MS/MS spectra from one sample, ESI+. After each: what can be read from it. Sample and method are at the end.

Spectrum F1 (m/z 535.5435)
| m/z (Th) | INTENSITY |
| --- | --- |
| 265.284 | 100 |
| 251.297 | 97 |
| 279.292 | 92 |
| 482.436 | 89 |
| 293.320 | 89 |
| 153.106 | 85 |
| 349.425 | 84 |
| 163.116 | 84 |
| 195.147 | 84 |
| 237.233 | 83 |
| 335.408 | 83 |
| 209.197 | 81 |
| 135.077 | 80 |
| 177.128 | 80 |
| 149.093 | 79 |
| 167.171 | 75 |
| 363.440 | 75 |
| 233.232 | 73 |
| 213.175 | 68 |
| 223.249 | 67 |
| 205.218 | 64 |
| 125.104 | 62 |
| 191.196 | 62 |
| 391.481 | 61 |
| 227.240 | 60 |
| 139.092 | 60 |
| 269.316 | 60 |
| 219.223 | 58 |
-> Reads as inorganic or metal-containing ion. A better scan would help confirm this. (p = 0.78). Retention 67.4 min.

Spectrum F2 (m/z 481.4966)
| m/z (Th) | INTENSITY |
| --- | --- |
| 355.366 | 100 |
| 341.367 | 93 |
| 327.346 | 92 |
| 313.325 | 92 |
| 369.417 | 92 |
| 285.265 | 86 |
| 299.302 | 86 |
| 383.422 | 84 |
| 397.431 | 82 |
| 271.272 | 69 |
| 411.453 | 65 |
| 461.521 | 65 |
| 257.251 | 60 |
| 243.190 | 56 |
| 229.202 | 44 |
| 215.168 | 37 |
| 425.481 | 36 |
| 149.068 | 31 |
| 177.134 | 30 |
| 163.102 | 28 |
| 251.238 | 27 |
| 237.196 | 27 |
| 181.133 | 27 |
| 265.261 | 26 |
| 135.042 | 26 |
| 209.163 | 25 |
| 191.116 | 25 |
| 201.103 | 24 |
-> Best ion formula, uncertain: C32H65O2+. A better scan would help confirm this. Some main peaks are unassigned, so the spectrum may be mixed. Retention 67.4 min.

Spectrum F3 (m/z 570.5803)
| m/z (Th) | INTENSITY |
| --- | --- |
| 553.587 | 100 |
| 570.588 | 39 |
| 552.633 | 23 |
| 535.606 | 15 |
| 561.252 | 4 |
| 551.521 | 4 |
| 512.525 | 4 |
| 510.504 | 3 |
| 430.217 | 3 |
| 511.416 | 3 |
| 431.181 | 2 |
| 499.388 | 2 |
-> Best ion formula, uncertain: C36H76NO3+. A better scan would help confirm this. Some main peaks are unassigned, so the spectrum may be mixed. Retention 67.4 min.

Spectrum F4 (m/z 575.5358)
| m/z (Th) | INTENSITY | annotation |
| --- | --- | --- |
| 575.539 | 100 | C36H72NaO3+ (precursor) |
| 95.085 | 44 | C7H11+ |
| 121.101 | 27 | C9H13+ |
| 321.300 | 26 |  |
| 135.117 | 26 | C10H15+ |
| 109.101 | 25 | C8H13+ |
| 97.101 | 22 | C7H13+ |
| 149.133 | 14 | C11H17+ |
| 123.117 | 14 | C9H15+ |
| 93.070 | 13 | C7H9+ |
| 111.117 | 10 | C8H15+ |
| 322.304 | 9 |  |
| 137.133 | 9 | C10H17+ |
| 107.086 | 8 | C8H11+ |
| 450.802 | 6 |  |
| 163.149 | 5 | C12H19+ |
| 265.252 | 5 |  |
| 237.221 | 5 | C16H29O+ |
| 151.148 | 4 | C11H19+ |
| 219.211 | 4 | C16H27+ |
| 97.064 | 4 | C6H9O+ |
| 111.080 | 3 | C7H11O+ |
| 162.137 | 3 |  |
| 153.128 | 3 | C10H17O+ |
| 432.791 | 3 |  |
| 387.921 | 3 |  |
| 333.057 | 3 |  |
| 318.060 | 3 |  |
-> Best ion formula, uncertain: C36H72NaO3+. Another ion of the same compound would help confirm this. (p = 0.77). Retention 67.4 min.

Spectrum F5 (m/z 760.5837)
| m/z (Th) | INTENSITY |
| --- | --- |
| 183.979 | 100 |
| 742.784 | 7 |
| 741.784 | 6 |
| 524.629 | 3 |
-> Probably PC 34:1, C42H82NO8P, as [M+H]+. A better scan would help confirm this. (p = 0.70). Retention 67.5 min.

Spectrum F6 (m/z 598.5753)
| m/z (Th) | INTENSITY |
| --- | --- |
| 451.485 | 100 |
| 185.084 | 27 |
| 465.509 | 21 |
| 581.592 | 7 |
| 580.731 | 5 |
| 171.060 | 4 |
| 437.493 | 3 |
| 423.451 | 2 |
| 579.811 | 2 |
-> Best ion formula, uncertain: C37H76NO4+. A better scan would help confirm this. Retention 67.6 min.

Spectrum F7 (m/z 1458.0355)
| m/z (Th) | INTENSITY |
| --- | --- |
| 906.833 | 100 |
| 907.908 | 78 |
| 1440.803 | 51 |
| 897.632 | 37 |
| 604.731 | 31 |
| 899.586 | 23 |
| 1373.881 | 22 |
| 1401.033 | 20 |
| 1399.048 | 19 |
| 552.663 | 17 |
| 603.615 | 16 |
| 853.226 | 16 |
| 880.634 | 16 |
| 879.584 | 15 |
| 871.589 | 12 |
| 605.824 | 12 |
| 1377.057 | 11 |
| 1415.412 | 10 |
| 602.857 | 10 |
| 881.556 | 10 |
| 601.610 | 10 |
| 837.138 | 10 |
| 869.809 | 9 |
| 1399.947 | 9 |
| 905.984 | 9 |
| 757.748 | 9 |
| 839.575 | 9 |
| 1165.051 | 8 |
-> Best ion formula, uncertain: C81H151O17P2+. Another ion of the same compound would help confirm this. Some main peaks are unassigned, so the spectrum may be mixed. Retention 67.6 min.

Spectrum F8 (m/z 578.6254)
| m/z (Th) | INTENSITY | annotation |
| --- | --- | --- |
| 270.280 | 100 | C17H36NO+ |
| 256.264 | 94 | C16H34NO+ |
| 326.343 | 67 | C21H44NO+ |
| 340.358 | 65 | C22H46NO+ |
| 284.295 | 64 | C18H38NO+ |
| 312.327 | 51 | C20H42NO+ |
| 95.086 | 21 | C7H11+ |
| 368.390 | 21 | C24H50NO+ |
| 228.233 | 19 | C14H30NO+ |
| 271.284 | 13 |  |
| 109.101 | 13 | C8H13+ |
| 327.346 | 13 |  |
| 560.614 | 12 | C39H78N+ loss of H2O |
| 97.101 | 11 | C7H13+ |
-> Ion C39H80NO+, likely [M+H]+ of C39H79NO; structure open. (p = 0.88). Retention 67.7 min.
Ranked candidates for C39H79NO [M+H]+: nonatriacontanamide, CCCCCCCCCCCCCCCCCCCCCCCCCCCCCCCCCCCCCCC(N)=O, p=9% | N-octadecylhenicosanamide, CCCCCCCCCCCCCCCCCCCCC(=O)NCCCCCCCCCCCCCCCCCC, p=6% | CCCCCCCCCCCCCCCCCCCCCC(=O)NCCCCCCCCCCCCCCCCC (in silico), p=4% | CCCCCCCCCCCCCCCCCCCNC(=O)CCCCCCCCCCCCCCCCCCC (in silico), p=4% | not listed, p=77%

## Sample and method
Species: Homo sapiens
Instrument: LTQ Orbitrap Velos
Study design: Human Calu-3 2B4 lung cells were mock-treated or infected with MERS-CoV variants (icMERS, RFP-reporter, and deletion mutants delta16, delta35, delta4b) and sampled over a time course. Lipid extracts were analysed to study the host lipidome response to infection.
Method: lipidomics, positive mode
Treatment: MERS-CoV delta35 mutant infection
Material: Calu-3 2B4 cells
Time: 24 hours
Dataset: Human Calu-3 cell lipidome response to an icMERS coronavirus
